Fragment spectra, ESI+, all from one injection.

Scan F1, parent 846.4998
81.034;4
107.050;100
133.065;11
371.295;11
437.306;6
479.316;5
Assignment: Best ion formula, uncertain: C46H72NO13+. (p = 0.82). Collision energy 27.5.
Peak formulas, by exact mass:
  479.316 C31H43O4+
  437.306 C29H41O3+
  371.295 C25H39O2+
  133.065 C9H9O+
  107.050 C7H7O+
  81.034 C5H5O+

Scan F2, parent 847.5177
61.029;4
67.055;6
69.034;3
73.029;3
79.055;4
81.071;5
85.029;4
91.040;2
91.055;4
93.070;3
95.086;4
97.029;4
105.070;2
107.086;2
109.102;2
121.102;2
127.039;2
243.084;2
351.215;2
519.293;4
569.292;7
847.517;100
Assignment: Likely formula C45H76O13 ([M+Na]+, ion C45H76NaO13+). (p = 0.76). Collision energy 27.5.
Peak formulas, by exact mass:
  847.517 C45H76NaO13+ precursor
  519.293 C27H44NaO8+
  351.215 C18H32NaO5+
  243.084 C9H16NaO6+
  127.039 C6H7O3+
  121.102 C9H13+
  109.102 C8H13+
  107.086 C8H11+
  105.070 C8H9+
  97.029 C5H5O2+
  95.086 C7H11+
  93.070 C7H9+
  91.055 C7H7+
  91.040 C3H7O3+
  85.029 C4H5O2+
  81.071 C6H9+
  79.055 C6H7+
  73.029 C3H5O2+
  69.034 C4H5O+
  67.055 C5H7+
  61.029 C2H5O2+

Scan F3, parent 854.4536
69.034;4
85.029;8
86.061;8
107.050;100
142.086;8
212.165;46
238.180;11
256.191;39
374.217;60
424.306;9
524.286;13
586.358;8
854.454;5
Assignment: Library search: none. No formula scored well. Fragments with one fitting formula: 142.086 C7H12NO2+, 107.050 C7H7O+, 86.061 C4H8NO+, 85.029 C4H5O2+. Collision energy 27.5.

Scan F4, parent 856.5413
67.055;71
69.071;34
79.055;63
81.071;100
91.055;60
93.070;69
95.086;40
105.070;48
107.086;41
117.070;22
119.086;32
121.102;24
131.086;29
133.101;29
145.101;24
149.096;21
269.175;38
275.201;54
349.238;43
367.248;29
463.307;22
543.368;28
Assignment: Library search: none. No formula scored well. Fragments with one fitting formula: 149.096 C10H13O+, 145.101 C11H13+, 133.101 C10H13+, 131.086 C10H11+, 121.102 C9H13+, 119.086 C9H11+, 117.070 C9H9+, 107.086 C8H11+, 105.070 C8H9+, 95.086 C7H11+, 93.070 C7H9+, 91.055 C7H7+, 81.071 C6H9+, 79.055 C6H7+. Often a marker: 91.055 (benzyl or tropylium); isomers are possible. Collision energy 27.5.

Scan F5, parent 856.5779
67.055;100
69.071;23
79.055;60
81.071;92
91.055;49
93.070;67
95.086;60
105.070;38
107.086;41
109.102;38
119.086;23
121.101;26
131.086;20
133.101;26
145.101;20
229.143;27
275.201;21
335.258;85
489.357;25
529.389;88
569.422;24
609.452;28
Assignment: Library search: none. No formula scored well. Fragments with one fitting formula: 145.101 C11H13+, 133.101 C10H13+, 131.086 C10H11+, 121.101 C9H13+, 119.086 C9H11+, 109.102 C8H13+, 107.086 C8H11+, 105.070 C8H9+, 95.086 C7H11+, 93.070 C7H9+, 91.055 C7H7+, 81.071 C6H9+, 79.055 C6H7+. Often a marker: 91.055 (benzyl or tropylium); isomers are possible. Collision energy 27.5.

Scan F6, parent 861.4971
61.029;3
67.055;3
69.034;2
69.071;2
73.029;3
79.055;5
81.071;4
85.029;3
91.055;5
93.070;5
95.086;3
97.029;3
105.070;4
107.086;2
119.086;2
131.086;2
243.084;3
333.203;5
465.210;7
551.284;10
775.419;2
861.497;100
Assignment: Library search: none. No formula scored well. Fragments with one fitting formula: 131.086 C10H11+, 119.086 C9H11+, 107.086 C8H11+, 105.070 C8H9+, 97.029 C5H5O2+, 95.086 C7H11+, 93.070 C7H9+, 91.055 C7H7+, 85.029 C4H5O2+, 81.071 C6H9+, 79.055 C6H7+, 73.029 C3H5O2+, 69.071 C5H9+, 69.034 C4H5O+. Often a marker: 91.055 (benzyl or tropylium); isomers are possible. Collision energy 27.5.

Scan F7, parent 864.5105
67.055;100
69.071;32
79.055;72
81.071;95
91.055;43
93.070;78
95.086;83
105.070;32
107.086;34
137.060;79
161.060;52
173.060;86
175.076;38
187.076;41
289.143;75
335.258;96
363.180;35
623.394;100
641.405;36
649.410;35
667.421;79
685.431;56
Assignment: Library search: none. No formula scored well. Fragments with one fitting formula: 107.086 C8H11+, 105.070 C8H9+, 95.086 C7H11+, 93.070 C7H9+, 91.055 C7H7+, 81.071 C6H9+, 79.055 C6H7+. Often a marker: 91.055 (benzyl or tropylium); isomers are possible. Collision energy 27.5.

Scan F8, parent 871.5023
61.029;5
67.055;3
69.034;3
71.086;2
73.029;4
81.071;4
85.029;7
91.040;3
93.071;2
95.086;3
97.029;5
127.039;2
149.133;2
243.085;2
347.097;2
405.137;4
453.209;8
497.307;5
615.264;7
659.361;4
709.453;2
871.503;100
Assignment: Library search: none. No formula scored well. Neutral losses: C6H10O5 to 709.453. Fragments with one fitting formula: 149.133 C11H17+, 127.039 C6H7O3+, 97.029 C5H5O2+, 95.086 C7H11+, 91.040 C3H7O3+, 85.029 C4H5O2+, 81.071 C6H9+, 69.034 C4H5O+. Collision energy 27.5.

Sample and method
Organism listed for the study: Bletilla striata
MS platform: Q Exactive
Project: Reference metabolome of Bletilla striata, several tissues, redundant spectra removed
